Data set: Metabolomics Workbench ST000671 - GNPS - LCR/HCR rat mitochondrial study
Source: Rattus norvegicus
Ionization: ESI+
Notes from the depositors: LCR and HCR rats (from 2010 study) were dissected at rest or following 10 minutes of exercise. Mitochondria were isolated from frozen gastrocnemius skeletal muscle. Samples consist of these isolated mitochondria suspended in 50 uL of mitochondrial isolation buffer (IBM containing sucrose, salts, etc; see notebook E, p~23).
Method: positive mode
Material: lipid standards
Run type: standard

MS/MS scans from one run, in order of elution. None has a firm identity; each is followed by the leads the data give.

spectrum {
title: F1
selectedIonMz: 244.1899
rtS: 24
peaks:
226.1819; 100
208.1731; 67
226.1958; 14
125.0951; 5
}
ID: Ion C13H26NO3+, likely [M+H]+ of C13H25NO3; structure open. Confidence 0.82.
Annotated peaks: 226.1819 C13H24NO2+ (H2O lost); 125.0951 C8H13O+

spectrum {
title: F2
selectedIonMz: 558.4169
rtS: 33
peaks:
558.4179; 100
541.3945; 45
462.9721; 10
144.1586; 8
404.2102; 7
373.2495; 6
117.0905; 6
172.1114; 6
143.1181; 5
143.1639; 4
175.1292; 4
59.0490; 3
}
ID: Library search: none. No confident formula. Mass differences fit NH3 to 541.3945. Fragments with one fitting formula: 59.0490 C3H7O+.

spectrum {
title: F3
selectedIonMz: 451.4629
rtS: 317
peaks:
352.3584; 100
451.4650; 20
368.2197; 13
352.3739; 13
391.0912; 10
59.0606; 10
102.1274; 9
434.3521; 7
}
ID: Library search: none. Ranked ion formulas (unconfirmed): C29H59N2O+ 0.30. Fragments with one fitting formula: 102.1274 C6H16N+, 59.0606 C2H7N2+.

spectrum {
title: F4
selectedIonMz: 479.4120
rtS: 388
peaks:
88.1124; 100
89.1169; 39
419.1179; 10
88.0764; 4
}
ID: Best ion formula, uncertain: C30H55O4+. Possibly formed in the source.

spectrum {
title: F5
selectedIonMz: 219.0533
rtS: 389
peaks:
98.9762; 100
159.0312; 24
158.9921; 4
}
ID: Reads as metal adduct ion. Confidence 0.60.

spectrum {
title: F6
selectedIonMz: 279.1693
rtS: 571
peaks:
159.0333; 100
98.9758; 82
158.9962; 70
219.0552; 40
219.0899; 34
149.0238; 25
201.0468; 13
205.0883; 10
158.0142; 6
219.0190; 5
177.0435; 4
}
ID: Best ion formula, uncertain: C15H23N2O3+. This spectrum alone may not be enough to confirm it. Much of the strong signal is not assigned to this ion.

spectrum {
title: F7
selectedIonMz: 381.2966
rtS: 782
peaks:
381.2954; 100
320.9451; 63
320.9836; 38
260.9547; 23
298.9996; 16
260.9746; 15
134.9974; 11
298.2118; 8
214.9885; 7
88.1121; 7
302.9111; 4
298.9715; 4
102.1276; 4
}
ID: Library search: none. No confident formula. Fragments with one fitting formula: 102.1276 C6H16N+, 88.1121 C5H14N+.

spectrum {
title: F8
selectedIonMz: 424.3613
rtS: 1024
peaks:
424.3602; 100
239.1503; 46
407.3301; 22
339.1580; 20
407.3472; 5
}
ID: Best ion formula, uncertain: C22H50NO6+. This spectrum alone may not be enough to confirm it.
